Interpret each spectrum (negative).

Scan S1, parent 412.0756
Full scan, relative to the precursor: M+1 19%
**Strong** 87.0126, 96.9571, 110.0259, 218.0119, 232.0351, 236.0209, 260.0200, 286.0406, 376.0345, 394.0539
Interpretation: Ranked ion formulas (unconfirmed): C12H19N3O11P- 0.11. Low-mass fragments fit 110.0259 C5H4NO2-. It comes off at 414 s.

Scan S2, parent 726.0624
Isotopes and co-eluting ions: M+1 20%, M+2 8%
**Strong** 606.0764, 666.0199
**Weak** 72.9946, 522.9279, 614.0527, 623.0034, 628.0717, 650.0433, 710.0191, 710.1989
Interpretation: Ranked ion formulas (unconfirmed): C31H20NO20- 0.18. It comes off at 415 s.

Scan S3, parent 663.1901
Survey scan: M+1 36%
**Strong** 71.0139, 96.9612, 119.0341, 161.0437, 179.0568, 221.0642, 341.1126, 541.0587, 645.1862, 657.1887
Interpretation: Neutral losses: H2O to 645.1862. Low-mass fragments fit 71.0139 C3H3O2-. It comes off at 415 s.

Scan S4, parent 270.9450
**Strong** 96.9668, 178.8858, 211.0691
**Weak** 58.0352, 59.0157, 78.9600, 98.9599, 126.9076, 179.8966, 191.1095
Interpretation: Low-mass fragments fit 59.0157 C2H3O2-. It comes off at 416 s.

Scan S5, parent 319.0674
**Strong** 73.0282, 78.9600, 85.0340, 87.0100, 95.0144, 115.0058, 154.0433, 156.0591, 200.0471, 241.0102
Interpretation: Low-mass fragments fit 87.0100 C3H3O3-. It comes off at 417 s.

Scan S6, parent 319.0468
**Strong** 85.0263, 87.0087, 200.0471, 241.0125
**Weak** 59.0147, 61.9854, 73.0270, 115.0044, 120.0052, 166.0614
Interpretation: Low-mass fragments fit 115.0044 C4H3O4-, 87.0087 C3H3O3-, 59.0147 C2H3O2-. It comes off at 418 s.

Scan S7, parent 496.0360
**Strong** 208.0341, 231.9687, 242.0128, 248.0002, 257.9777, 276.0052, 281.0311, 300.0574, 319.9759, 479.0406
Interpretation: Ranked ion formulas (unconfirmed): C20H18NO10S2- 0.53. It comes off at 418 s.

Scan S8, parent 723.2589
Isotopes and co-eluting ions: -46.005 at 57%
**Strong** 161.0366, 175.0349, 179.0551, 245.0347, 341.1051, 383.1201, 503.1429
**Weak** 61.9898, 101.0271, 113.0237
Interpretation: Unknown. It comes off at 418 s.

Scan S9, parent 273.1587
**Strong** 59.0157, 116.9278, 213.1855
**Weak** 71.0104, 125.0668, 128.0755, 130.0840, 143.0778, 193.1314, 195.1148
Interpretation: Neutral losses: C6H6 to 195.1148. Low-mass fragments fit 59.0157 C2H3O2-. It comes off at 420 s.

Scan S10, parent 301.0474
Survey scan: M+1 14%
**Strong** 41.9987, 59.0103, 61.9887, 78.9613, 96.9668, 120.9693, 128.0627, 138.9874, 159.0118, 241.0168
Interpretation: No annotation. It comes off at 420 s.

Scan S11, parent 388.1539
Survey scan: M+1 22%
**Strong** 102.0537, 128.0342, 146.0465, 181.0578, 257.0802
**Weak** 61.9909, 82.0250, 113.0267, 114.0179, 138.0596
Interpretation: Low-mass fragments fit 113.0267 C5H5O3-. It comes off at 421 s.

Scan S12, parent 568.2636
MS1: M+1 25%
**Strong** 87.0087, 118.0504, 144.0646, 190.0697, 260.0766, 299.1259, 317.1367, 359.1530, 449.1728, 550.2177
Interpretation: Low-mass fragments fit 118.0504 C4H8NO3-, 87.0087 C3H3O3-. It comes off at 422 s.

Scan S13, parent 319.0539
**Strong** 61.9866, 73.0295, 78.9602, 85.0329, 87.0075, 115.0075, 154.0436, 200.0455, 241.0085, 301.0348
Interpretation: Neutral losses: C6H6 to 241.0085. Low-mass fragments fit 73.0295 C3H5O2-. It comes off at 422 s.

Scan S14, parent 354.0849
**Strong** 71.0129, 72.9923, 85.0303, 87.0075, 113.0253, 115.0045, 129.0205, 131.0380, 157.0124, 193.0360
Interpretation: Low-mass fragments fit 115.0045 C4H3O4-, 85.0303 C4H5O2-, 72.9923 C2HO3-, 71.0129 C3H3O2-. It comes off at 422 s.

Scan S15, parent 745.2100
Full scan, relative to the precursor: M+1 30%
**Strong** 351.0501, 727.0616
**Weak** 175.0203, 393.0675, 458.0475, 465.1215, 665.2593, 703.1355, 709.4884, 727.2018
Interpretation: Ranked ion formulas (unconfirmed): C31H41N2O17S- 0.10. It comes off at 423 s.

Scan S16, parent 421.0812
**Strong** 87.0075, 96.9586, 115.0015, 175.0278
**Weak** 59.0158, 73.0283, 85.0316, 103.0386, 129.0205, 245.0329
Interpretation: Low-mass fragments fit 85.0316 C4H5O2-, 59.0158 C2H3O2-. It comes off at 423 s.

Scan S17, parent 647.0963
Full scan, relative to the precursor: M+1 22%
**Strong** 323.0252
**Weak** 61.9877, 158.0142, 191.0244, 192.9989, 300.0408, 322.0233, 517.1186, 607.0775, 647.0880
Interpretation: Ranked ion formulas (unconfirmed): C20H28N2O20P- 0.10. It comes off at 424 s.

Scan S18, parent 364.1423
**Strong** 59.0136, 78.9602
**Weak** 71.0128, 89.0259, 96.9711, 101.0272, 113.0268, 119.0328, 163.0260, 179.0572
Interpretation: Low-mass fragments fit 113.0268 C5H5O3-, 71.0128 C3H3O2-, 59.0136 C2H3O2-. It comes off at 425 s.

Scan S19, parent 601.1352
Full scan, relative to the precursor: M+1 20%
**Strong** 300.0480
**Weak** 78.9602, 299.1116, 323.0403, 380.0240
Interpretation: Ranked ion formulas (unconfirmed): C19H30N4O16P- 0.14. It comes off at 425 s.

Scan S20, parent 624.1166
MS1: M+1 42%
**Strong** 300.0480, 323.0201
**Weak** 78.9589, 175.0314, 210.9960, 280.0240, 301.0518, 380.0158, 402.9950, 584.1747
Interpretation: Ranked ion formulas (unconfirmed): C30H26NO12S- 0.09. It comes off at 425 s.

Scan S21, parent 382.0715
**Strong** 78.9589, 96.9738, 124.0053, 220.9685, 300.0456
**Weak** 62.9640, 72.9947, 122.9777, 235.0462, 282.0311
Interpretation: Low-mass fragments fit 72.9947 C2HO3-. It comes off at 426 s.

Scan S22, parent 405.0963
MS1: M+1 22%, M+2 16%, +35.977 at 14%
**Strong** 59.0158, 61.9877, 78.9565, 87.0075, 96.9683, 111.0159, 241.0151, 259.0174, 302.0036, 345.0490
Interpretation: Low-mass fragments fit 59.0158 C2H3O2-. It comes off at 428 s.

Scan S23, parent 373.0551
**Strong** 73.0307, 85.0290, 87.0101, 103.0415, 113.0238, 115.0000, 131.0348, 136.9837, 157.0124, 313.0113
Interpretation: Low-mass fragments fit 87.0101 C3H3O3-, 73.0307 C3H5O2-. It comes off at 429 s.

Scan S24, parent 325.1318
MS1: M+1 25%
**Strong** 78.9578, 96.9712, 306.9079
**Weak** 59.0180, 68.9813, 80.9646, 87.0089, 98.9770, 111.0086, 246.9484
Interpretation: Low-mass fragments fit 87.0089 C3H3O3-. It comes off at 429 s.

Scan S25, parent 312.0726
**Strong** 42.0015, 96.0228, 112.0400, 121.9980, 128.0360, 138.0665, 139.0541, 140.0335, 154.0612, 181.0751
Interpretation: No annotation. It comes off at 430 s.

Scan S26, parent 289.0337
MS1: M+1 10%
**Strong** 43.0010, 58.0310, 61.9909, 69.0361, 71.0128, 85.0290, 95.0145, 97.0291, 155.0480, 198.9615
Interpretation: Low-mass fragments fit 71.0128 C3H3O2-, 58.0310 C2H4NO-. It comes off at 431 s.

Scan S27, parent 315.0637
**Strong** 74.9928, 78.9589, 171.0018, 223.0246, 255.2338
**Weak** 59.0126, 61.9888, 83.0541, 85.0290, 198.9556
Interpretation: Unknown. It comes off at 432 s.

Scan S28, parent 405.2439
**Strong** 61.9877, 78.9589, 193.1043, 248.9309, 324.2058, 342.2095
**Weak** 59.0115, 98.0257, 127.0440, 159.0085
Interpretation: Low-mass fragments fit 98.0257 C4H4NO2-. The spectrum may be mixed. It comes off at 433 s.

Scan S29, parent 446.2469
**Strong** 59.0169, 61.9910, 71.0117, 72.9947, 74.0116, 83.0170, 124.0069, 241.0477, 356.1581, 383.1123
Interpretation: Low-mass fragments fit 72.9947 C2HO3-. It comes off at 434 s.

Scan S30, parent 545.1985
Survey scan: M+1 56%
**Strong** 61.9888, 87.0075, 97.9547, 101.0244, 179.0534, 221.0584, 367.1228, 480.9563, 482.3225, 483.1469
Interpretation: No annotation. It comes off at 435 s.

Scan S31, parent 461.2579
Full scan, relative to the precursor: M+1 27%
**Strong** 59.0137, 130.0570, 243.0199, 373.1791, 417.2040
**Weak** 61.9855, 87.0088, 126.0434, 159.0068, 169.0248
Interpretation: Low-mass fragments fit 87.0088 C3H3O3-, 59.0137 C2H3O2-. It comes off at 436 s.

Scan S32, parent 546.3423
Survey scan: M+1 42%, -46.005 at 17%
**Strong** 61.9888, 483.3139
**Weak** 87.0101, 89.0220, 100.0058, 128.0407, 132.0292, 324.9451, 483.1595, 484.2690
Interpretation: Ranked ion formulas (unconfirmed): C31H48NO7- 0.34. It comes off at 437 s.

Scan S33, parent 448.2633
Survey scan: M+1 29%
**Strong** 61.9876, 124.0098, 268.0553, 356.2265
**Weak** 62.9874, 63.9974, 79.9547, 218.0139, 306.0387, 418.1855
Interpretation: Ranked ion formulas (unconfirmed): C25H39NO4P- 0.10. It comes off at 439 s.

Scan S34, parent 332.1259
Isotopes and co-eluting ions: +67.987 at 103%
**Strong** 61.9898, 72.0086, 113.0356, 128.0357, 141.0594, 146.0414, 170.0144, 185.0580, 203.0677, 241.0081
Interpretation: Low-mass fragments fit 113.0356 C4H5N2O2-, 72.0086 C2H2NO2-. It comes off at 439 s.

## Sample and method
Organism or sample type: Haliotis discus hannai
MS platform: ABI Sciex 5600 TripleTOF
Acclimation: 30 °C for 62 days
Material: hepatopancreas
Method: negative ion mode, HILIC
Treatment: 31 °C acute heat for 3 hours
Sample: chromatography: HILIC; Acquity UPLC BEH Amide (100 x 2.1mm, 1.7µm); heat exposure: group H exposure to 31°C for 3hours
Title: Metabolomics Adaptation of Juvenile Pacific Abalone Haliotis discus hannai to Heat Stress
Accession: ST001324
